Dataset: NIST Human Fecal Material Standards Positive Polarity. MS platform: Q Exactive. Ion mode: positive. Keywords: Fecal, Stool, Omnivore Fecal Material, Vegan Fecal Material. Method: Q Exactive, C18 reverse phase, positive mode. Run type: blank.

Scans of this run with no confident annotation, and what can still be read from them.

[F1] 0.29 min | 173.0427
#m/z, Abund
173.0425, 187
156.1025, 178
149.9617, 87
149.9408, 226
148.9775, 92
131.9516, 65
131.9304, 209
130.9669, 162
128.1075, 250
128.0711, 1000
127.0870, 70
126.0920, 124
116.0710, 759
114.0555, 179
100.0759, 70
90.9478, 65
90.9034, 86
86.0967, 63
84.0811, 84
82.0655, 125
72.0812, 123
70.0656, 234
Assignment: Formula: undetermined. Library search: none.

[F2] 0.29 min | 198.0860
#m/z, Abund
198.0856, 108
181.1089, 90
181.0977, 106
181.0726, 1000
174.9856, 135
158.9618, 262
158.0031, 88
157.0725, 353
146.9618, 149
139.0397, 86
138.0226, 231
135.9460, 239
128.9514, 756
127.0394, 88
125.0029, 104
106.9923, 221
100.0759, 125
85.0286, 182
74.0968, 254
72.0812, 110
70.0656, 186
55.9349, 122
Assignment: Ion formula probably C6H13N3NaO3+. Another ion of the same compound would help confirm this. Some main peaks are unassigned, so the spectrum may be mixed.

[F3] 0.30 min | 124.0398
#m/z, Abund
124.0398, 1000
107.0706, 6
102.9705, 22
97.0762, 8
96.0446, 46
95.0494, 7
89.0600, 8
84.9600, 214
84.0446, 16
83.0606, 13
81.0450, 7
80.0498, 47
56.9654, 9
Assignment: Likely nicotinic acid, O=C(O)c1cccnc1 (C6H5NO2, [M+H]+).

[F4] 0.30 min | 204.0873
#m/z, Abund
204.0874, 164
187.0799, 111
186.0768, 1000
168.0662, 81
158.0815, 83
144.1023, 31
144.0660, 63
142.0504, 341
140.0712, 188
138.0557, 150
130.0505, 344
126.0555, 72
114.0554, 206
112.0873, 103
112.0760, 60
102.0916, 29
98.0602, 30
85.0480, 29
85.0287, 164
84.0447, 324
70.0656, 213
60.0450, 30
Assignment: Ion C8H14NO5+, likely [M+H]+ of C8H13NO5; structure open.
Fragment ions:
- 70.0656 C4H8N+
- 84.0447 C4H6NO+
- 85.0287 C4H5O2+
- 112.0760 C6H10NO+
- 114.0554 C5H8NO2+
- 126.0555 C6H8NO2+
- 130.0505 C5H8NO3+
- 138.0557 C7H8NO2+
- 140.0712 C7H10NO2+
- 142.0504 C6H8NO3+
- 144.0660 C6H10NO3+
- 158.0815 C7H12NO3+
- 168.0662 C8H10NO3+
- 186.0768 C8H12NO4+
- 204.0874 C8H14NO5+ precursor

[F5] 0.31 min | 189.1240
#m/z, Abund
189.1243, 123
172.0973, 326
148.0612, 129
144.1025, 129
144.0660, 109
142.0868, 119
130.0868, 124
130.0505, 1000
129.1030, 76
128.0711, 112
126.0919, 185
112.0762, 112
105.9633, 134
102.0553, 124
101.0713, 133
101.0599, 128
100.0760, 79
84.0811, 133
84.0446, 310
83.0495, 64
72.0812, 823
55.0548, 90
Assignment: Ion C8H17N2O3+, likely [M+H]+ of C8H16N2O3; structure open.
Fragment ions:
- 55.0548 C4H7+
- 72.0812 C4H10N+
- 83.0495 C5H7O+
- 84.0446 C4H6NO+
- 84.0811 C5H10N+
- 100.0760 C5H10NO+
- 101.0599 C5H9O2+
- 101.0713 C4H9N2O+
- 102.0553 C4H8NO2+
- 112.0762 C6H10NO+
- 126.0919 C7H12NO+
- 128.0711 C6H10NO2+
- 129.1030 C6H13N2O+
- 130.0505 C5H8NO3+
- 130.0868 C6H12NO2+
- 142.0868 C7H12NO2+
- 144.0660 C6H10NO3+
- 144.1025 C7H14NO2+
- 172.0973 C8H14NO3+
- 189.1243 C8H17N2O3+ precursor

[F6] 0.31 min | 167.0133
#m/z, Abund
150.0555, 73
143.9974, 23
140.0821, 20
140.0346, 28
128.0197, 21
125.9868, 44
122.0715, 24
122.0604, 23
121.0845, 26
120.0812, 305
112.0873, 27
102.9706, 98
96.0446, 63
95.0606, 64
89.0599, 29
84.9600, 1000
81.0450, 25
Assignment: Likely calcium adduct ion: CaC5H7N2O2+.

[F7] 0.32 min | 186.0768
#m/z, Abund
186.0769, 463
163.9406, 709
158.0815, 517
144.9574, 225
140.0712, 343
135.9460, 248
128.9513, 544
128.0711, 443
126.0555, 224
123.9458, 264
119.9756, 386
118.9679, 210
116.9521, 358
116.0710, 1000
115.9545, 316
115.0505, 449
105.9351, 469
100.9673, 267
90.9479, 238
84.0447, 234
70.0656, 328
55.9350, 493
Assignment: Ion formula probably C8H12NO4+. Some main peaks are unassigned, so the spectrum may be mixed.

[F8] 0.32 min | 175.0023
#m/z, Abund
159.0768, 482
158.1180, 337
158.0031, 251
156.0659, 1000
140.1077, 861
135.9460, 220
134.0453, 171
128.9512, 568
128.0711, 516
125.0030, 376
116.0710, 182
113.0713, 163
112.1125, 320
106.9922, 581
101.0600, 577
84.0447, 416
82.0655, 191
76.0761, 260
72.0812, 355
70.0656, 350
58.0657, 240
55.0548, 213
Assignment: Formula: undetermined. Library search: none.

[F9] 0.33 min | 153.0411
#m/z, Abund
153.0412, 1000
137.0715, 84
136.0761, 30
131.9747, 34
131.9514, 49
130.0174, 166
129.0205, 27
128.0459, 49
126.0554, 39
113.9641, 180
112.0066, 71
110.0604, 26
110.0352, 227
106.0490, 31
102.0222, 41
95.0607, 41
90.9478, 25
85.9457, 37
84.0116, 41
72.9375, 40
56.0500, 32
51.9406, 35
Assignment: Ion C5H5N4O2+, likely [M+H]+ of C5H4N4O2; structure open.

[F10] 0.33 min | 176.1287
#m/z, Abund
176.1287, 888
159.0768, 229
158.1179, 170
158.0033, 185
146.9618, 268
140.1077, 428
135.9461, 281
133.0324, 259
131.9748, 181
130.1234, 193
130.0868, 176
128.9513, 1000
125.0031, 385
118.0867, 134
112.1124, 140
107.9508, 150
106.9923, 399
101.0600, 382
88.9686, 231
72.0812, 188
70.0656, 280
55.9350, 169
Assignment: Ion C8H18NO3+, likely [M+H]+ of C8H17NO3; structure open. Some main peaks are unassigned, so the spectrum may be mixed.

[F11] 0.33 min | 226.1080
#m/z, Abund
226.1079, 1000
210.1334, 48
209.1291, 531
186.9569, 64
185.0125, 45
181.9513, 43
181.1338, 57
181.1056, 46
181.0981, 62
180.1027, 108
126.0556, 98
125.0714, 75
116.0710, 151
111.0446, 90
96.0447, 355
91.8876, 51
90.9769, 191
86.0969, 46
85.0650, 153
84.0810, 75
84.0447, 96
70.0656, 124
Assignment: Ion C11H16NO4+, likely [M+H]+ of C11H15NO4; structure open.
Fragment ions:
- 70.0656 C4H8N+
- 84.0447 C4H6NO+
- 84.0810 C5H10N+
- 85.0650 C5H9O+
- 86.0969 C5H12N+
- 96.0447 C5H6NO+
- 111.0446 C6H7O2+
- 116.0710 C5H10NO2+
- 126.0556 C6H8NO2+
- 180.1027 C10H14NO2+
- 226.1079 C11H16NO4+ precursor

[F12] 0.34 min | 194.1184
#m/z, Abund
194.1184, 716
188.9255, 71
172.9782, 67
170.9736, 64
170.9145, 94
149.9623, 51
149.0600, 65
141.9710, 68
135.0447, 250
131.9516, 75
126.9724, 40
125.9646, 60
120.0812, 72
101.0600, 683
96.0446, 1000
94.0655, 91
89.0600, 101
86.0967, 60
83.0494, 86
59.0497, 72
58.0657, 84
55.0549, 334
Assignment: Ion C11H16NO2+, likely [M+H]+ of C11H15NO2; structure open. This scan alone may not settle the call.
Fragment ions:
- 55.0549 C4H7+
- 58.0657 C3H8N+
- 59.0497 C3H7O+
- 83.0494 C5H7O+
- 86.0967 C5H12N+
- 94.0655 C6H8N+
- 96.0446 C5H6NO+
- 101.0600 C5H9O2+
- 120.0812 C8H10N+
- 135.0447 C8H7O2+
- 149.0600 C9H9O2+
- 194.1184 C11H16NO2+ precursor

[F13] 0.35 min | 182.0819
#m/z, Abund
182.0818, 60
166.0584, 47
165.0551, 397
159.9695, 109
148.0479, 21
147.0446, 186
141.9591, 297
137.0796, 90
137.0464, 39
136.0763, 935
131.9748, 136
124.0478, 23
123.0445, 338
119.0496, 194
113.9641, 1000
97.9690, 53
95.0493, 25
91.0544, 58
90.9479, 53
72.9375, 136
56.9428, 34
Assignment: Ion formula C9H12NO3+; adduct and structure open. Likely class: Carboxylic acids and derivatives.
Fragment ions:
- 91.0544 C7H7+
- 119.0496 C8H7O+
- 123.0445 C7H7O2+
- 136.0763 C8H10NO+
- 147.0446 C9H7O2+
- 165.0551 C9H9O3+
- 182.0818 C9H12NO3+ precursor

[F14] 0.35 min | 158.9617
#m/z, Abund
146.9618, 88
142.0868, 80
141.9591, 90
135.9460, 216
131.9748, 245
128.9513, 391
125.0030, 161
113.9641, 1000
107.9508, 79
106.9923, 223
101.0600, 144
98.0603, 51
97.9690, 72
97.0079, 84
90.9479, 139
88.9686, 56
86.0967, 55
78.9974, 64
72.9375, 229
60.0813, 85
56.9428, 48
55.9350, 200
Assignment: Reads as inorganic or metal-containing ion.

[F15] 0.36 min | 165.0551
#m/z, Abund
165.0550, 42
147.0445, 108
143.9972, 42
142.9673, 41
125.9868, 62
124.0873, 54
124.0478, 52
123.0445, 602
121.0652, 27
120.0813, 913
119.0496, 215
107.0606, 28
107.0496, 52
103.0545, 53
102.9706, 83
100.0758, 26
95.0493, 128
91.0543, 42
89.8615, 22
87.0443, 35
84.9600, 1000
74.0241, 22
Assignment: Mass differences fit H2O to 147.0445, C2H2O to 123.0445, CH2O2 to 119.0496. By mass alone: 123.0445 C7H7O2+, 107.0496 C7H7O+, 103.0545 C8H7+, 95.0493 C6H7O+. Formula: undetermined. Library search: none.

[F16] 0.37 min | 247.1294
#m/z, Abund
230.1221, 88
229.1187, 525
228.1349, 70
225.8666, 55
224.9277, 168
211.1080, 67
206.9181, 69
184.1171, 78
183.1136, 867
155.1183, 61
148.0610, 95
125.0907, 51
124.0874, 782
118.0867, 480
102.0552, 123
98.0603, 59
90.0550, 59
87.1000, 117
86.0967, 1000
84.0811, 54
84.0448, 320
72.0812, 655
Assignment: [M+H]+ of C10H18N2O5; a weak lead is H-glu-val-oh, CC(C)C(NC(=O)C(N)CCC(=O)O)C(=O)O or something close to it. Likely class: Carboxylic acids and derivatives.
Fragment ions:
- 72.0812 C4H10N+
- 84.0448 C4H6NO+
- 84.0811 C5H10N+
- 86.0967 C5H12N+
- 90.0550 C3H8NO2+
- 98.0603 C5H8NO+
- 102.0552 C4H8NO2+
- 118.0867 C5H12NO2+
- 148.0610 C5H10NO4+
- 155.1183 C8H15N2O+
- 183.1136 C9H15N2O2+
- 211.1080 C10H15N2O3+
- 229.1187 C10H17N2O4+
Candidates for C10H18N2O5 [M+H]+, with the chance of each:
- 52% H-glu-val-oh, CC(C)C(NC(=O)C(N)CCC(=O)O)C(=O)O
- 8% gamma-glutamylvaline, CC(C)C(NC(=O)CCC(N)C(=O)O)C(=O)O
- 40% something else

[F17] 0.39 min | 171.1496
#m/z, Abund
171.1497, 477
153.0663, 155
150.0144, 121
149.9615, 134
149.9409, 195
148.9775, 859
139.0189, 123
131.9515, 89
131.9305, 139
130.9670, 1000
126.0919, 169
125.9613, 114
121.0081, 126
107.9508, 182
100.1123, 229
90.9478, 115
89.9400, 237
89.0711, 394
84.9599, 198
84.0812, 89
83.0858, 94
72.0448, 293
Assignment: Ion C9H19N2O+, likely [M+H]+ of C9H18N2O; structure open. Some main peaks are unassigned, so the spectrum may be mixed.

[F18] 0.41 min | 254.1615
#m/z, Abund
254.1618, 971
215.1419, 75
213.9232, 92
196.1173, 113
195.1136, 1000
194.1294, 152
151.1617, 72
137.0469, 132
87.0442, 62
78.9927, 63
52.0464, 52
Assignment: [M+H]+ of C11H19N5O2; a weak lead is Verpacamide A, NC(N)=NCCCC1NC(=O)C2CCCN2C1=O or something close to it.
Fragment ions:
- 87.0442 C4H7O2+
- 137.0469 C5H5N4O+
- 194.1294 C10H16N3O+
- 195.1136 C10H15N2O2+
- 254.1618 C11H20N5O2+ precursor
Candidates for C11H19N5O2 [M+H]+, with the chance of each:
- 58% Verpacamide A, NC(N)=NCCCC1NC(=O)C2CCCN2C1=O
- 42% something else

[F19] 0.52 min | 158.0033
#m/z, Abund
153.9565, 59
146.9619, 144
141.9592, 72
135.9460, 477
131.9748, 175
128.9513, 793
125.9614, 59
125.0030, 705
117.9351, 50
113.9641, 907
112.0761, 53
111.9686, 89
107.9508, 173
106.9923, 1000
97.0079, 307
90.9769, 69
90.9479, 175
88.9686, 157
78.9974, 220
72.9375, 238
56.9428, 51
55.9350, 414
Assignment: Reads as inorganic or metal-containing ion. This scan alone may not settle the call.

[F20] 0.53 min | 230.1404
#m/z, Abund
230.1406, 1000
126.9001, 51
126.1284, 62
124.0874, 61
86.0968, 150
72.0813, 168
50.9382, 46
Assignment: Ion C12H16N5+, likely [M+H]+ of C12H15N5; structure open.
Fragment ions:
- 72.0813 C4H10N+
- 86.0968 C5H12N+
- 124.0874 C6H10N3+
- 230.1406 C12H16N5+ precursor
Candidates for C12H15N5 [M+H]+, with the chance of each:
- 33% Cc1cc(C)nc(Nc2nc(C)cc(C)n2)n1
- 10% Cc1cc(Nc2cc(C)nc(C)n2)nc(C)n1
- 5% Cc1cc(Nc2nc(C)cc(C)n2)nc(C)n1 (in silico)
- 3% Cc1cc(C)nc(Cc2nc(C)nc(C)n2)n1
- 49% something else

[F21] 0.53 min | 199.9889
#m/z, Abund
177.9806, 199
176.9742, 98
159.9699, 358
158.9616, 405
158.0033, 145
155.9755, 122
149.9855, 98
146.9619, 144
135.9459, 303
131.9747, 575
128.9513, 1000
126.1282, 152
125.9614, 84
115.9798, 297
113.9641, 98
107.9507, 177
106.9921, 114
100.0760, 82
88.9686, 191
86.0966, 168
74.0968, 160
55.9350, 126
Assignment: Reads as inorganic or metal-containing ion.

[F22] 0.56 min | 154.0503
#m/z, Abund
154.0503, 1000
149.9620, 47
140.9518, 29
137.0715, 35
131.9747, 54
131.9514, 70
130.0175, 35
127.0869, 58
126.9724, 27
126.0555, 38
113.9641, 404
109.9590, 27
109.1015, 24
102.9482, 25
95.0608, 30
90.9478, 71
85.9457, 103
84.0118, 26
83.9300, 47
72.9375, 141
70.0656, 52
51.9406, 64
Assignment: Ion formula probably C7H8NO3+. Possibly formed in the source.
